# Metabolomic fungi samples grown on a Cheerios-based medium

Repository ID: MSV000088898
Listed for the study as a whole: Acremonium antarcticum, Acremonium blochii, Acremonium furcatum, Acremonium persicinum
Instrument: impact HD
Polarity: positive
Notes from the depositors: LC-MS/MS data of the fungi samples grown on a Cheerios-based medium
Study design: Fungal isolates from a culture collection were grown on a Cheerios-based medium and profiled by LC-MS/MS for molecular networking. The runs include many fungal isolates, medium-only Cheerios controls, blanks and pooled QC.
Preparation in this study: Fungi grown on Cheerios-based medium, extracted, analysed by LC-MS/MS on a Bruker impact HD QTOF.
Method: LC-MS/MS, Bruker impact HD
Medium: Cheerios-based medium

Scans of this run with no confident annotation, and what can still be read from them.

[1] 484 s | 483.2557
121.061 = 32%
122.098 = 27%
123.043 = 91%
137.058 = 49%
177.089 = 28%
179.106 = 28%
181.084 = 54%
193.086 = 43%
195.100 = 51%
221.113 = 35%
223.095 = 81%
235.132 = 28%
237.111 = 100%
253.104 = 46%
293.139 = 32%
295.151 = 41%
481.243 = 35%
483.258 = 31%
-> Best ion formula, uncertain: C23H40NaO9+. This scan alone may not settle the call.
Peak assignments: 121.061: C6H10NaO+; 177.089: C9H14NaO2+; 179.106: C11H15O2+; 181.084: C8H14NaO3+; 193.086: C11H13O3+; 221.113: C11H18NaO3+; 235.132: C14H19O3+; 295.151: C14H24NaO5+; 483.258: C23H40NaO9+ (precursor)

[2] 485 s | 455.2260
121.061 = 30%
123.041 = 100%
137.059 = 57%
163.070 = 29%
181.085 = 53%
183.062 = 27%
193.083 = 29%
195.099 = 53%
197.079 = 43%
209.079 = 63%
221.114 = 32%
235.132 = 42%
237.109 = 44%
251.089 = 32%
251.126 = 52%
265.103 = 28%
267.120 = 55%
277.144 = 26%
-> C21H36NaO9+; most likely C21H36O9 as [M+Na]+. No structure assigned. This scan alone may not settle the call.
Peak assignments: 121.061: C6H10NaO+; 183.062: C7H12NaO4+; 193.083: C9H14NaO3+; 195.099: C9H16NaO3+; 197.079: C8H14NaO4+; 221.114: C11H18NaO3+; 237.109: C11H18NaO4+; 251.089: C11H16NaO5+; 265.103: C12H18NaO5+

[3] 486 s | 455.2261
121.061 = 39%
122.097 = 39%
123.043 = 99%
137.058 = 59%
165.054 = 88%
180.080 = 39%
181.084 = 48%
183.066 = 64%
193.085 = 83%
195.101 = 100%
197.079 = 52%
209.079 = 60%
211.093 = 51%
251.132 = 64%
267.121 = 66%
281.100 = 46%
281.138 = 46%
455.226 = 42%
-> C21H36NaO9+; most likely C21H36O9 as [M+Na]+. No structure assigned. This scan alone may not settle the call.
Peak assignments: 165.054: C9H9O3+; 181.084: C8H14NaO3+; 183.066: C9H11O4+; 195.101: C11H15O3+; 211.093: C9H16NaO4+; 281.100: C12H18NaO6+; 281.138: C15H21O5+; 455.226: C21H36NaO9+ (precursor)

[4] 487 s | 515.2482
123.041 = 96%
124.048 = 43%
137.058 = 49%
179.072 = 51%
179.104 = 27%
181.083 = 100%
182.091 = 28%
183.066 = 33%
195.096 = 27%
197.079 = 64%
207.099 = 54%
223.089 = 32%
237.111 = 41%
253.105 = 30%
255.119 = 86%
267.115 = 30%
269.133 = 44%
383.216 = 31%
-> Best ion formula, uncertain: C23H40NaO11+. This scan alone may not settle the call.
Peak assignments: 179.104: C9H16NaO2+; 181.083: C8H14NaO3+; 183.066: C9H11O4+; 237.111: C13H17O4+; 255.119: C11H20NaO5+

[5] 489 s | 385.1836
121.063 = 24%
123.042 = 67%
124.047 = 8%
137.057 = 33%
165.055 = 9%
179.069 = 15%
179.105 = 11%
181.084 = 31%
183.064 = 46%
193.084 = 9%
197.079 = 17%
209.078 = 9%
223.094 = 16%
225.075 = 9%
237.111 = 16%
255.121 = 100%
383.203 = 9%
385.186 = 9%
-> Best ion formula, uncertain: C17H30NaO8+.
Peak assignments: 121.063: C6H10NaO+; 165.055: C9H9O3+; 223.094: C10H16NaO4+; 225.075: C9H14NaO5+; 237.111: C11H18NaO4+; 385.186: C17H30NaO8+ (precursor)

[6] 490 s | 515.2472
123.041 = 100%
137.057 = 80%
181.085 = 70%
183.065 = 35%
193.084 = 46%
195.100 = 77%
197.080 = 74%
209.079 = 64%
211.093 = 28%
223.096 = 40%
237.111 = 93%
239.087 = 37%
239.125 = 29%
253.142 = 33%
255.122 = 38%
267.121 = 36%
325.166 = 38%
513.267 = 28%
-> Best ion formula, uncertain: C23H40NaO11+. This scan alone may not settle the call.
Peak assignments: 181.085: C10H13O3+; 183.065: C9H11O4+; 197.080: C10H13O4+; 211.093: C9H16NaO4+; 223.096: C12H15O4+; 239.125: C11H20NaO4+; 255.122: C13H19O5+; 325.166: C17H25O6+

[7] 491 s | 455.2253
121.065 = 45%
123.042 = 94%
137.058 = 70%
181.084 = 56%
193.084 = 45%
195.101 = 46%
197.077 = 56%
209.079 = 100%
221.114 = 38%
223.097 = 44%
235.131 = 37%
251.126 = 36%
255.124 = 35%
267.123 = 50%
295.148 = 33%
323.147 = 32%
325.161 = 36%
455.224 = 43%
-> C21H36NaO9+; most likely C21H36O9 as [M+Na]+. No structure assigned. This scan alone may not settle the call.
Peak assignments: 121.065: C8H9O+; 195.101: C11H15O3+; 197.077: C8H14NaO4+; 221.114: C11H18NaO3+; 223.097: C12H15O4+; 255.124: C13H19O5+; 267.123: C14H19O5+; 323.147: C15H24NaO6+; 455.224: C21H36NaO9+ (precursor)

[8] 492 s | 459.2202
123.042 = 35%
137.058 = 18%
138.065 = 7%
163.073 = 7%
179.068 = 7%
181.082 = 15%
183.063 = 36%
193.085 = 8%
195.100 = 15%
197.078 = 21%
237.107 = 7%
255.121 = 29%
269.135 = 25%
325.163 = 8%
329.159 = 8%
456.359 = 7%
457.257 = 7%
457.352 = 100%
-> Reads as magnesium adduct ion (MgC16H38N3O8Cl+).

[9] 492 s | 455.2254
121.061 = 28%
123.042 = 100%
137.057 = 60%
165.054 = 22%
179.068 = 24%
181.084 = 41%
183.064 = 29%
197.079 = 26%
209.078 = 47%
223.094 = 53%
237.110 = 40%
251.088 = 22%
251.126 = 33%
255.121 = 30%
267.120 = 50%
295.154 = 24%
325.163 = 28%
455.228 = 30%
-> C21H36NaO9+; most likely C21H36O9 as [M+Na]+. No structure assigned. This scan alone may not settle the call.
Peak assignments: 121.061: C6H10NaO+; 165.054: C9H9O3+; 179.068: C8H12NaO3+; 183.064: C9H11O4+; 223.094: C10H16NaO4+; 251.088: C11H16NaO5+; 295.154: C16H23O5+; 455.228: C21H36NaO9+ (precursor)

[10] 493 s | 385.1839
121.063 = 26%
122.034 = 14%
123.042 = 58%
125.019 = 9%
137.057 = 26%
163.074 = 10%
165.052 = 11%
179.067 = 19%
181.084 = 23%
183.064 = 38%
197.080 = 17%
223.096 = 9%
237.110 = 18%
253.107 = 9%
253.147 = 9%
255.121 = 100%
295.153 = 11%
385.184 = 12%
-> Best ion formula, uncertain: C17H30NaO8+.
Peak assignments: 121.063: C6H10NaO+; 163.074: C10H11O2+; 165.052: C7H10NaO3+; 179.067: C8H12NaO3+; 181.084: C8H14NaO3+; 197.080: C10H13O4+; 237.110: C11H18NaO4+; 385.184: C17H30NaO8+ (precursor)

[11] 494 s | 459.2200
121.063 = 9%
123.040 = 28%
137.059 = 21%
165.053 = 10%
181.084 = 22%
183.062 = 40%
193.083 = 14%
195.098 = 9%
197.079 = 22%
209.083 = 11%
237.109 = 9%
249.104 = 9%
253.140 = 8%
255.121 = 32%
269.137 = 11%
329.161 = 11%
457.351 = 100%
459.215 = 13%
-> Reads as magnesium adduct ion (MgC16H38N3O8Cl+).

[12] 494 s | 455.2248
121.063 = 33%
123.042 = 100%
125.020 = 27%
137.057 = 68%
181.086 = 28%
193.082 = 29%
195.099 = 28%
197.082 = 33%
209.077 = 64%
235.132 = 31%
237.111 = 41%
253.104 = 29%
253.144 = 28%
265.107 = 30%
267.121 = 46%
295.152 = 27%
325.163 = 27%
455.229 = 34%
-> C21H36NaO9+; most likely C21H36O9 as [M+Na]+. No structure assigned. This scan alone may not settle the call.
Peak assignments: 121.063: C6H10NaO+; 125.020: C4H6NaO3+; 181.086: C10H13O3+; 193.082: C9H14NaO3+; 195.099: C9H16NaO3+; 197.082: C10H13O4+; 237.111: C13H17O4+; 253.104: C11H18NaO5+; 253.144: C14H21O4+; 455.229: C21H36NaO9+ (precursor)

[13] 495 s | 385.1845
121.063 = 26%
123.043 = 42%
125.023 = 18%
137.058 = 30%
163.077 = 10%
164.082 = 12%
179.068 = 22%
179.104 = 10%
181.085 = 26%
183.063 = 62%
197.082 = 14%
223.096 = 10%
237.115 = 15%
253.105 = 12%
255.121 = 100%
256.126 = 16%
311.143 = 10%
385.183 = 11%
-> Best ion formula, uncertain: C17H30NaO8+.
Peak assignments: 121.063: C6H10NaO+; 125.023: C6H5O3+; 179.068: C8H12NaO3+; 179.104: C9H16NaO2+; 181.085: C10H13O3+; 183.063: C7H12NaO4+; 197.082: C10H13O4+; 253.105: C11H18NaO5+; 385.183: C17H30NaO8+ (precursor)

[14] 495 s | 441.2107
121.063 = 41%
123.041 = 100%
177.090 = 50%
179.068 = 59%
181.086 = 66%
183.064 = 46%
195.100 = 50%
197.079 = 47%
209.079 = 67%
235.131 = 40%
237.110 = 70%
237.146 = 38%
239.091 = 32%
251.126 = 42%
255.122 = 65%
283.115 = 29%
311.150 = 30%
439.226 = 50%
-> C20H34NaO9+; most likely C20H34O9 as [M+Na]+. No structure assigned. This scan alone may not settle the call.
Peak assignments: 121.063: C6H10NaO+; 177.090: C11H13O2+; 179.068: C8H12NaO3+; 181.086: C10H13O3+; 197.079: C8H14NaO4+; 237.146: C12H22NaO3+; 239.091: C12H15O5+; 255.122: C13H19O5+; 311.150: C16H23O6+

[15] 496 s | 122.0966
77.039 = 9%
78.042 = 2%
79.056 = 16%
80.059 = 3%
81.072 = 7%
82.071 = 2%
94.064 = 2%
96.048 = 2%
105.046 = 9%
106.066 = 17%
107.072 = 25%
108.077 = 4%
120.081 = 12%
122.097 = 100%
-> C8H12N+; most likely C8H11N as [M+H]+. No structure assigned. Likely class: Pyridines and derivatives. This scan alone may not settle the call.
Structure candidates for C8H11N [M+H]+, most likely first: 2,4,6-Trimethylpyridine, Cc1cc(C)nc(C)c1, p=0.35; 2,3,6-trimethylpyridine, Cc1ccc(C)c(C)n1, p=0.04; none of these, p=0.61
Peak assignments: 77.039: C6H5+ loss of C2H7N; 94.064: C6H8N+ loss of C2H4; 106.066: C7H8N+ loss of CH4; 122.097: C8H12N+ (precursor)

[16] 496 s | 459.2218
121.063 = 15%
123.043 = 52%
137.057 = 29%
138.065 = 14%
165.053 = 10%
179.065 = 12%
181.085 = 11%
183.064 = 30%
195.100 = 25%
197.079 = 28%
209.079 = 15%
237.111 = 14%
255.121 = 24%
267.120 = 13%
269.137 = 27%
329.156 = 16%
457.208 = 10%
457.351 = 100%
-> Reads as magnesium adduct ion (MgC16H38N3O8Cl+).

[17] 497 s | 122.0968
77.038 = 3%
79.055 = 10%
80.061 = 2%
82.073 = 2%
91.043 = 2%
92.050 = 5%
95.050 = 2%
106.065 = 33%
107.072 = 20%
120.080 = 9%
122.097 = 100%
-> C8H12N+; most likely C8H11N as [M+H]+. No structure assigned.
Structure candidates for C8H11N [M+H]+, most likely first: 2,4,6-Trimethylpyridine, Cc1cc(C)nc(C)c1, p=0.21; 3,5-Xylidine, Cc1cc(C)cc(N)c1, p=0.04; 2,3-Xylidine, Cc1cccc(N)c1C, p=0.03; 2,4-Dimethylaniline, Cc1ccc(N)c(C)c1, p=0.03; none of these, p=0.69
Peak assignments: 77.038: C6H5+ loss of C2H7N; 79.055: C6H7+ loss of C2H5N; 92.050: C6H6N+ loss of C2H6; 106.065: C7H8N+ loss of CH4; 122.097: C8H12N+ (precursor)

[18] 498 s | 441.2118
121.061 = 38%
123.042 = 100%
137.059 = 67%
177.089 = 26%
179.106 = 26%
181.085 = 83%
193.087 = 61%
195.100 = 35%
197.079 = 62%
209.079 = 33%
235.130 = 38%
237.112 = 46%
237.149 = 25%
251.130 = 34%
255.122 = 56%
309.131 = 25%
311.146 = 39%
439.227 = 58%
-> C20H34NaO9+; most likely C20H34O9 as [M+Na]+. No structure assigned. This scan alone may not settle the call.
Peak assignments: 121.061: C6H10NaO+; 177.089: C9H14NaO2+; 179.106: C11H15O2+; 181.085: C10H13O3+; 193.087: C11H13O3+; 197.079: C8H14NaO4+; 235.130: C12H20NaO3+; 237.112: C13H17O4+; 237.149: C14H21O3+; 309.131: C14H22NaO6+

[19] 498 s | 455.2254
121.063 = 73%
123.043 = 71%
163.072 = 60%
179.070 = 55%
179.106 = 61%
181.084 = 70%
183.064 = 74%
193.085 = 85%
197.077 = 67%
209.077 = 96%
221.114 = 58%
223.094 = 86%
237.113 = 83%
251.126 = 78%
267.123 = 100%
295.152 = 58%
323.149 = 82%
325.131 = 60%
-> C21H36NaO9+; most likely C21H36O9 as [M+Na]+. No structure assigned. This scan alone may not settle the call.
Peak assignments: 163.072: C8H12NaO2+; 179.070: C10H11O3+; 179.106: C11H15O2+; 183.064: C9H11O4+; 193.085: C11H13O3+; 197.077: C8H14NaO4+; 221.114: C11H18NaO3+; 237.113: C13H17O4+; 267.123: C14H19O5+

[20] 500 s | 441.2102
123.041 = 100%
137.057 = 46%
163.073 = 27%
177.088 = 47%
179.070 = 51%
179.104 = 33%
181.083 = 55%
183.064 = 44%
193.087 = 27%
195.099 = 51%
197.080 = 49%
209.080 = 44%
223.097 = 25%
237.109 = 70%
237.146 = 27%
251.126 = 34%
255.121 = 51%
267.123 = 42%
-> Best ion formula, uncertain: C20H34NaO9+. This scan alone may not settle the call.
Peak assignments: 163.073: C8H12NaO2+; 177.088: C9H14NaO2+; 179.070: C10H11O3+; 179.104: C9H16NaO2+; 181.083: C8H14NaO3+; 193.087: C11H13O3+; 195.099: C9H16NaO3+; 223.097: C12H15O4+; 237.109: C11H18NaO4+; 267.123: C14H19O5+

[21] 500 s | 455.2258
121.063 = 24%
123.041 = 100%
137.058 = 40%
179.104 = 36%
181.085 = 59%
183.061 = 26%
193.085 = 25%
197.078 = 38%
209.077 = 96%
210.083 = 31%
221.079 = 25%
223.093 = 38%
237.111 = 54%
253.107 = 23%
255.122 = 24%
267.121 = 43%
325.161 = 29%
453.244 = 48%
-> C21H36NaO9+; most likely C21H36O9 as [M+Na]+. No structure assigned. This scan alone may not settle the call.
Peak assignments: 121.063: C6H10NaO+; 179.104: C9H16NaO2+; 193.085: C11H13O3+; 197.078: C8H14NaO4+; 223.093: C10H16NaO4+; 253.107: C13H17O5+; 255.122: C13H19O5+

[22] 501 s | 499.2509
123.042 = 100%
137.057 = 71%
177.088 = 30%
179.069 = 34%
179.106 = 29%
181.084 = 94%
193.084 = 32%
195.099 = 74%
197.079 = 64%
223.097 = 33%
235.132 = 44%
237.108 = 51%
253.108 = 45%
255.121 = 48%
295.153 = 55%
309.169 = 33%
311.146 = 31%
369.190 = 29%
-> Formula candidates: C23H40NaO10+, score 0.15. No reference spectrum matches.

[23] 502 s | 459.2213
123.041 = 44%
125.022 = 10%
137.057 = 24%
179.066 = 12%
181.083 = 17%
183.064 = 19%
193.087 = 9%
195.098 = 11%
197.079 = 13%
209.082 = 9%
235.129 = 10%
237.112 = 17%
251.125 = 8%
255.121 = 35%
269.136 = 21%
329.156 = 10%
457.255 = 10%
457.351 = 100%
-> Reads as magnesium adduct ion (MgC16H38N3O8Cl+).

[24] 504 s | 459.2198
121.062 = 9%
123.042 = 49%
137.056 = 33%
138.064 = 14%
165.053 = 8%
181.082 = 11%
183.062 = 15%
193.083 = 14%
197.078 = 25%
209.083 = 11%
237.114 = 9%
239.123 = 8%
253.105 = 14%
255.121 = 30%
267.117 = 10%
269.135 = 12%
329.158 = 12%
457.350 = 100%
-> Reads as magnesium adduct ion (MgC16H38N3O8Cl+).

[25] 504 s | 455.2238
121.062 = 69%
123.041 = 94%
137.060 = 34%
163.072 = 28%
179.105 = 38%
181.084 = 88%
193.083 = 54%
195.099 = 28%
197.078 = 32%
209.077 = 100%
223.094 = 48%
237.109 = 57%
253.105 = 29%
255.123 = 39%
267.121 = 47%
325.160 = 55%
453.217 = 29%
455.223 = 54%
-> C21H36NaO9+; most likely C21H36O9 as [M+Na]+. No structure assigned. This scan alone may not settle the call.
Peak assignments: 121.062: C6H10NaO+; 163.072: C8H12NaO2+; 179.105: C11H15O2+; 193.083: C9H14NaO3+; 195.099: C9H16NaO3+; 197.078: C8H14NaO4+; 223.094: C10H16NaO4+; 237.109: C11H18NaO4+; 255.123: C13H19O5+; 325.160: C15H26NaO6+
